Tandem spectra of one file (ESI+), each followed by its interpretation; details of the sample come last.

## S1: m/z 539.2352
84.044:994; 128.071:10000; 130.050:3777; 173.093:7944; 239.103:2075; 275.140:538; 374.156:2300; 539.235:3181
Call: By mass alone: 130.050 C5H8NO3+, 84.044 C4H6NO+. RT 240 s.

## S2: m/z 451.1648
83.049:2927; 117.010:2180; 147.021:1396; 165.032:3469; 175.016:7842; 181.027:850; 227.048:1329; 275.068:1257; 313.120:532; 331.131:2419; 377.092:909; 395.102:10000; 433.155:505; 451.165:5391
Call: Best ion formula, uncertain: C19H33O8P2+. RT 558 s.
Assigned peaks: m/z 83.049 C5H7O+ | m/z 147.021 C5H8O3P+ | m/z 165.032 C5H10O4P+ | m/z 175.016 C6H8O4P+ | m/z 181.027 C5H10O5P+ | m/z 227.048 C10H12O4P+ | m/z 313.120 C15H22O5P+ loss of C4H11O3P | m/z 377.092 C15H23O7P2+ loss of C4H10O | m/z 395.102 C15H25O8P2+ loss of C4H8 | m/z 433.155 C19H31O7P2+ loss of H2O | m/z 451.165 C19H33O8P2+ (precursor)

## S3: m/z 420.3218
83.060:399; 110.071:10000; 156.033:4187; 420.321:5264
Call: Tentatively the lipid FA 18:1 amide of histidine (C24H41N3O3, [M+H]+). RT 777 s.
Assigned peaks: m/z 110.071 C5H8N3+ | m/z 420.321 C24H42N3O3+ (precursor)

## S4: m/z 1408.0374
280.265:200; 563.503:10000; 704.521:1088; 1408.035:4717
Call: Ion formula C76H149N2O16P2+; adduct and structure open. This ion alone may not settle the call. Some main peaks are unassigned, so the spectrum may be mixed. RT 996 s.

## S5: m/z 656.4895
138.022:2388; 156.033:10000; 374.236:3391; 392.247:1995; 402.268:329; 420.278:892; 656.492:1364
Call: Best ion formula, uncertain: C37H70NO6S+. RT 1109 s.
Assigned peaks: m/z 138.022 C3H8NO3S+ | m/z 156.033 C3H10NO4S+ | m/z 374.236 C19H36NO4S+ | m/z 392.247 C19H38NO5S+ | m/z 420.278 C21H42NO5S+ | m/z 656.492 C37H70NO6S+ (precursor)

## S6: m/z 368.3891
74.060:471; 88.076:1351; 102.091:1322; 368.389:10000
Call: Likely formula C24H49NO ([M+H]+, ion C24H50NO+). RT 1289 s.
Assigned peaks: m/z 74.060 C3H8NO+ | m/z 88.076 C4H10NO+ | m/z 102.091 C5H12NO+ | m/z 368.389 C24H50NO+ (precursor)
Ranked candidates for C24H49NO [M+H]+: tetracosanamide, CCCCCCCCCCCCCCCCCCCCCCCC(N)=O (46%) | none of these (54%)

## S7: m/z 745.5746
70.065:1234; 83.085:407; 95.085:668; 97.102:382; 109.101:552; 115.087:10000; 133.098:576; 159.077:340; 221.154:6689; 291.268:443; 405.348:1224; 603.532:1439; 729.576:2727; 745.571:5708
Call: Candidate ion formulas, none certain: C44H77N2O7+ (100% of fragment height). By mass alone: 115.087 C5H11N2O+, 109.101 C8H13+, 70.065 C4H8N+. RT 1299 s.

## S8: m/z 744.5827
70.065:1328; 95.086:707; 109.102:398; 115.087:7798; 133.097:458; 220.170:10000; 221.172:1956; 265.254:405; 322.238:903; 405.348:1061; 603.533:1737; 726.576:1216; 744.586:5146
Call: Neutral losses: H2O to 726.576. By mass alone: 115.087 C5H11N2O+, 95.086 C7H11+, 70.065 C4H8N+. RT 1308 s.

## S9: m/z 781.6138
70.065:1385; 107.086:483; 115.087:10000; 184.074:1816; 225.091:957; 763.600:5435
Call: Neutral losses: H2O to 763.600. By mass alone: 115.087 C5H11N2O+, 70.065 C4H8N+. RT 1323 s.

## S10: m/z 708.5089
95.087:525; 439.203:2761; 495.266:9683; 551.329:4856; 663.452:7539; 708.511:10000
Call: Best ion formula, uncertain: C49H67NNaO+. RT 1397 s.
Assigned peaks: m/z 95.087 C7H11+ | m/z 439.203 C31H28NaO+ | m/z 495.266 C35H36NaO+ | m/z 551.329 C39H44NaO+ loss of C10H23N | m/z 663.452 C47H60NaO+ loss of C2H7N | m/z 708.511 C49H67NNaO+ (precursor)

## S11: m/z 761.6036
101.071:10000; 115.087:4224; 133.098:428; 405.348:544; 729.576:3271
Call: Neutral losses: CH4O to 729.576. By mass alone: 115.087 C5H11N2O+, 101.071 C4H9N2O+. RT 1399 s.

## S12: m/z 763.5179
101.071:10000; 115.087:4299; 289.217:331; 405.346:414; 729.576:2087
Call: By mass alone: 115.087 C5H11N2O+, 101.071 C4H9N2O+. RT 1400 s.

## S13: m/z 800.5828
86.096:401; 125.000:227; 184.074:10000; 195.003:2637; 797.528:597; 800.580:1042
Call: Best ion formula, uncertain: C44H83NO9P+. RT 1428 s.
Assigned peaks: m/z 86.096 C5H12N+ | m/z 184.074 C5H15NO4P+ | m/z 800.580 C44H83NO9P+ (precursor)

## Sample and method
Organism or sample type: Thalassobius
Acquired on: impact II
Study design: Bacteria isolated from Scleractinia corals were cultured on agar or in broth and extracted, either wet or lyophilized. Extracts were tested for activity against pathogenic Vibrio, relevant to Stony Coral Tissue Loss Disease. Media, solvent and LC-MS blanks are included.
Medium: agar
Strain: Cn-5-15
Extract: Wet
Study: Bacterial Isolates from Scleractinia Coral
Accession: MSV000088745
